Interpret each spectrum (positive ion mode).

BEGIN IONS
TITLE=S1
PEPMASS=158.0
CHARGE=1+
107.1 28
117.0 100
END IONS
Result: Likely inorganic or metal-containing ion. This scan alone may not settle the call. Observed at 119 s. Collision energy 35.

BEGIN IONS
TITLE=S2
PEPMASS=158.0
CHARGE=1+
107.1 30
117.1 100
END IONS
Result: Likely inorganic or metal-containing ion. This scan alone may not settle the call. Observed at 173 s. Collision energy 35.

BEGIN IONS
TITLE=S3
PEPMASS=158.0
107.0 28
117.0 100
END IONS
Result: Likely inorganic or metal-containing ion. This scan alone may not settle the call. Observed at 124 s. Collision energy 35.

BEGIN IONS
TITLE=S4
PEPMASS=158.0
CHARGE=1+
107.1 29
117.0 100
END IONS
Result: Likely inorganic or metal-containing ion. This scan alone may not settle the call. Observed at 189 s. Collision energy 35.

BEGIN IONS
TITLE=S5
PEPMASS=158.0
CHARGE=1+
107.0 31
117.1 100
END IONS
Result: Likely inorganic or metal-containing ion. This scan alone may not settle the call. Observed at 210 s. Collision energy 35.

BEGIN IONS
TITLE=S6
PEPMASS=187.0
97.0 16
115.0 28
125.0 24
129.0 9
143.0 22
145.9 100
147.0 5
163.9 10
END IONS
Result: Likely inorganic or metal-containing ion. This scan alone may not settle the call. Observed at 212 s. Collision energy 35.

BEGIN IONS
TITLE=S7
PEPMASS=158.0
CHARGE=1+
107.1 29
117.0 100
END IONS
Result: Likely inorganic or metal-containing ion. This scan alone may not settle the call. Observed at 121 s. Collision energy 35.

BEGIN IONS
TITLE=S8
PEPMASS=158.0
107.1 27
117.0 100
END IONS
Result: Likely inorganic or metal-containing ion. This scan alone may not settle the call. Observed at 186 s. Collision energy 35.

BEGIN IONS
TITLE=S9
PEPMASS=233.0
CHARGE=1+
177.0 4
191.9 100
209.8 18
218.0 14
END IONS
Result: Likely inorganic or metal-containing ion. This scan alone may not settle the call. Observed at 174 s. Collision energy 35.

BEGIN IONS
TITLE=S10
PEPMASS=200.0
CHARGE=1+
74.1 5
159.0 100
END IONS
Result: Likely inorganic or metal-containing ion. This scan alone may not settle the call. Observed at 122 s. Collision energy 35.

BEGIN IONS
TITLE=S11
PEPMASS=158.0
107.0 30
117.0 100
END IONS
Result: Likely inorganic or metal-containing ion. This scan alone may not settle the call. Observed at 176 s. Collision energy 35.

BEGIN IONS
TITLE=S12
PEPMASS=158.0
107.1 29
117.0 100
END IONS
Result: Likely inorganic or metal-containing ion. This scan alone may not settle the call. Observed at 184 s. Collision energy 35.

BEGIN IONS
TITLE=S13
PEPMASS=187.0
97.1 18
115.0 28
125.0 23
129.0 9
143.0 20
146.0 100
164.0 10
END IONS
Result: Likely inorganic or metal-containing ion. This scan alone may not settle the call. Observed at 126 s. Collision energy 35.

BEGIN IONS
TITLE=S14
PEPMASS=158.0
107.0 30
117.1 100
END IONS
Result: Likely inorganic or metal-containing ion. This scan alone may not settle the call. Observed at 132 s. Collision energy 35.

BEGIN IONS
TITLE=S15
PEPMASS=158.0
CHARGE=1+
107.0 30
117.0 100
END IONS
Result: Likely inorganic or metal-containing ion. This scan alone may not settle the call. Observed at 178 s. Collision energy 35.

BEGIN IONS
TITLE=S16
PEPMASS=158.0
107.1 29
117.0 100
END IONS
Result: Likely inorganic or metal-containing ion. This scan alone may not settle the call. Observed at 127 s. Collision energy 35.

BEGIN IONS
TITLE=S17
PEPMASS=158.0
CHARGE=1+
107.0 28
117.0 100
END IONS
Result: Likely inorganic or metal-containing ion. This scan alone may not settle the call. Observed at 181 s. Collision energy 35.

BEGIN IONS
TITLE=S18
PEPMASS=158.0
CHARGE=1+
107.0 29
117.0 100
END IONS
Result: Likely inorganic or metal-containing ion. This scan alone may not settle the call. Observed at 168 s. Collision energy 35.

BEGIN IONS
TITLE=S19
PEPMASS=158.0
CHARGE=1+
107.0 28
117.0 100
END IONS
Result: Likely inorganic or metal-containing ion. This scan alone may not settle the call. Observed at 129 s. Collision energy 35.

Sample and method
Listed for the study as a whole: Physcomitrium patens, blank sample
MS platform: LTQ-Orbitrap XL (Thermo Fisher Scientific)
Sample: tissue: gametophore; treatment: control; organism: Physcomitrium patens; strain: Gransden
Dataset: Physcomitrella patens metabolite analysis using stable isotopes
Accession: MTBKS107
